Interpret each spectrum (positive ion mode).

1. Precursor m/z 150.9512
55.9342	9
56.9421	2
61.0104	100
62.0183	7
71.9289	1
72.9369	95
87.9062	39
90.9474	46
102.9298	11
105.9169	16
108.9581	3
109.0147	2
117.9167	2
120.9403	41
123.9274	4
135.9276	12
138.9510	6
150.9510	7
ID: Reads as inorganic or metal-containing ion. Retention time: 58 s.

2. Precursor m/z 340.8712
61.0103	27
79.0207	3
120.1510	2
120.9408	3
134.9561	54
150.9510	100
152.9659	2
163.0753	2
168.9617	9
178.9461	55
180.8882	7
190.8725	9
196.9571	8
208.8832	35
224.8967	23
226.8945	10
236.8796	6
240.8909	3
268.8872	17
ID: Reads as inorganic or metal-containing ion. Retention time: 58 s.

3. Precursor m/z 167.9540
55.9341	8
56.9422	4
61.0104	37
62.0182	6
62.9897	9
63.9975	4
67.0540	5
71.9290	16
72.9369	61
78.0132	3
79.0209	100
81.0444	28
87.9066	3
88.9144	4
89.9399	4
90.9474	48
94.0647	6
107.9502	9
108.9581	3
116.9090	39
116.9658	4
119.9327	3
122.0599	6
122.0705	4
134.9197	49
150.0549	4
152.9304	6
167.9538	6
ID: Unknown. Retention time: 58 s.

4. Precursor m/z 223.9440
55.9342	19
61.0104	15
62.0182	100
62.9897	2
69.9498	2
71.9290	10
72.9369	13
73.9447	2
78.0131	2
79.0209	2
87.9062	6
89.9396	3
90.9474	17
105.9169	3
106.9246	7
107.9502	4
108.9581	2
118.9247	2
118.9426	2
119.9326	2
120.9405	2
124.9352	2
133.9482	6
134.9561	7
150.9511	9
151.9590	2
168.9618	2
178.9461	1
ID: Reads as inorganic or metal-containing ion. Retention time: 58 s.

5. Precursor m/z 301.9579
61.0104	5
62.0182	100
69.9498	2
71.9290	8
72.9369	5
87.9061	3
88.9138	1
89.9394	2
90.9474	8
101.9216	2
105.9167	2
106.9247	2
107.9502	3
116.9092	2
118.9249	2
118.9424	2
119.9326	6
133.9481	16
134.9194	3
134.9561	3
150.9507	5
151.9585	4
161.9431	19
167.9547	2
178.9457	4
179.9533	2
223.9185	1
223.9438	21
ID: Reads as inorganic or metal-containing ion. Retention time: 58 s.

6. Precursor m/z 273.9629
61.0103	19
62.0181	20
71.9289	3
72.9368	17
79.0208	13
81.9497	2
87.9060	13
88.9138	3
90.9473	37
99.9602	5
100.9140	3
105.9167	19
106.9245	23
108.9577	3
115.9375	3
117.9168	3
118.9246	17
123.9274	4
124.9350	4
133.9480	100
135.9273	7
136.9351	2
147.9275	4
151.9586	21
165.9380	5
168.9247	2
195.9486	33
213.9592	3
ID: Reads as inorganic or metal-containing ion. Retention time: 58 s.

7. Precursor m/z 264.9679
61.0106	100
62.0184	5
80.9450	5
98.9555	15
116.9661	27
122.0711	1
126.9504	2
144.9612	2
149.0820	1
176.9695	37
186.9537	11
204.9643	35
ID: Reads as inorganic or metal-containing ion. Retention time: 58 s.

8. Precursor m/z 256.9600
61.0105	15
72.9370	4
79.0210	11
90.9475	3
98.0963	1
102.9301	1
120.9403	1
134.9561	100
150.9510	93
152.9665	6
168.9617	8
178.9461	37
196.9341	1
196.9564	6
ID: Reads as inorganic or metal-containing ion. Retention time: 58 s.

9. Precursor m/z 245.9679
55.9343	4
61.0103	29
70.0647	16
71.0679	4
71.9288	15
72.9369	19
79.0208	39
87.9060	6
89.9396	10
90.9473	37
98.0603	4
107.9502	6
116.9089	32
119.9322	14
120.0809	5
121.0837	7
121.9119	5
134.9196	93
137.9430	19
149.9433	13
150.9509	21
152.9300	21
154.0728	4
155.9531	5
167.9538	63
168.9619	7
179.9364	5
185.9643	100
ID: Reads as inorganic or metal-containing ion. Retention time: 59 s.

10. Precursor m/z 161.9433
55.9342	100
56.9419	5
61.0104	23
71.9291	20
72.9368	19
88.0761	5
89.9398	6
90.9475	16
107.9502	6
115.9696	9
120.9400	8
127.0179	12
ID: Reads as inorganic or metal-containing ion. Retention time: 59 s.

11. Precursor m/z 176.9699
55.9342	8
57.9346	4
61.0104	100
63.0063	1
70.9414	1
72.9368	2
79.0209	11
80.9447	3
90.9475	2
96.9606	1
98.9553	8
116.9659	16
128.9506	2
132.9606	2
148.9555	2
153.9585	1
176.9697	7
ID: Reads as inorganic or metal-containing ion. Retention time: 59 s.

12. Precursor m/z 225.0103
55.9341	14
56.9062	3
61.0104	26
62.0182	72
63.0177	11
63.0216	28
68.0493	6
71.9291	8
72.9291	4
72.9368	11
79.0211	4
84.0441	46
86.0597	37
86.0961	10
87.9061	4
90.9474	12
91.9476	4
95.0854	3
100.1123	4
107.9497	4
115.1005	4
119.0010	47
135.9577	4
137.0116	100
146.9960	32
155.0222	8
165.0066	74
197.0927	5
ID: Peaks explained: 165.0066 C5H6KN2O2+, 137.0116 C4H6KN2O+, 119.0010 C4H4KN2+, 84.0441 C4H6NO+. Ion formula probably C7H10KN2O2S+. Retention time: 59 s.

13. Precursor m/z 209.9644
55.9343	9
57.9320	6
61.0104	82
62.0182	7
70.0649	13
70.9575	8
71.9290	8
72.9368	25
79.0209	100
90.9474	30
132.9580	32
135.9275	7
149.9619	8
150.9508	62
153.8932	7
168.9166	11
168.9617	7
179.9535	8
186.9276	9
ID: Reads as inorganic or metal-containing ion. Retention time: 61 s.

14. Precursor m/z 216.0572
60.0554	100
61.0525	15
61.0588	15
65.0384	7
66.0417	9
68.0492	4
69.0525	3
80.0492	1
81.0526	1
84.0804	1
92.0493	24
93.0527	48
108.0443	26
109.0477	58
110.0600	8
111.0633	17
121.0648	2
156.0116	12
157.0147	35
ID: No confident match or formula. Retention time: 75 s.

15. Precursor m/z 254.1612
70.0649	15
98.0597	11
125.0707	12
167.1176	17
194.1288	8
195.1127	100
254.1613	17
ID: Fragment formulas: 195.1127 C10H15N2O2+, 167.1176 C9H15N2O+. [M+H]+ of C11H19N5O2; a weak lead is Verpacamide A, NC(N)=NCCCC1NC(=O)C2CCCN2C1=O or something close to it. Likely class: Carboxylic acids and derivatives. Retention time: 79 s.
Possible structures for C11H19N5O2 [M+H]+ (probability): 0.60 Verpacamide A, NC(N)=NCCCC1NC(=O)C2CCCN2C1=O; 0.40 something else

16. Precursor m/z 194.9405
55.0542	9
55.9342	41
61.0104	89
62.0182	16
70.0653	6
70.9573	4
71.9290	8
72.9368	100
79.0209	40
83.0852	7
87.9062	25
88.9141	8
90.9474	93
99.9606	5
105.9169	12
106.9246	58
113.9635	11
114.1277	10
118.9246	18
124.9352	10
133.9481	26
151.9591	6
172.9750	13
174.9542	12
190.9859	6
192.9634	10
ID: Reads as inorganic or metal-containing ion. Retention time: 88 s.

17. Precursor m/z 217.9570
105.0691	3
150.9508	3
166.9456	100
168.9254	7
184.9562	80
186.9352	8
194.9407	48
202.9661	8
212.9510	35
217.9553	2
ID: Reads as inorganic or metal-containing ion. Retention time: 88 s.

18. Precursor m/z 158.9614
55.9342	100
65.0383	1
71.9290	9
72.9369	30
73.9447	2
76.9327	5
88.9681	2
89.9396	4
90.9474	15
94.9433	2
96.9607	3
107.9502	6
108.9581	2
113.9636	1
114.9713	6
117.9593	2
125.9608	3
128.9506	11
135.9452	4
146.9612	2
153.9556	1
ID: Reads as inorganic or metal-containing ion. Retention time: 96 s.

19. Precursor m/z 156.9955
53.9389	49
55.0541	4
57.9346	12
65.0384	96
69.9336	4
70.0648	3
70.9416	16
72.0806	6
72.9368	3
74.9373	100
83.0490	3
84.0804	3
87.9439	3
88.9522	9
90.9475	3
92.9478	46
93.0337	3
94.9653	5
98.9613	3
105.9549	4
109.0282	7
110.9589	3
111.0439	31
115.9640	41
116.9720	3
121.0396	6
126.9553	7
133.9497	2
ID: Ion formula probably C6H5O3S+. May be an in-source fragment. Much of the strong signal is not assigned to this ion. Retention time: 98 s.

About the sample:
Mass spectrometer: Orbitrap ID-X
Preparation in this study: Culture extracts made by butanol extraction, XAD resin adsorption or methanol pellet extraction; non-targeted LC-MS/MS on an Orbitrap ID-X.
Run details: run type: standard; method: Orbitrap ID-X LC-MS/MS
Study: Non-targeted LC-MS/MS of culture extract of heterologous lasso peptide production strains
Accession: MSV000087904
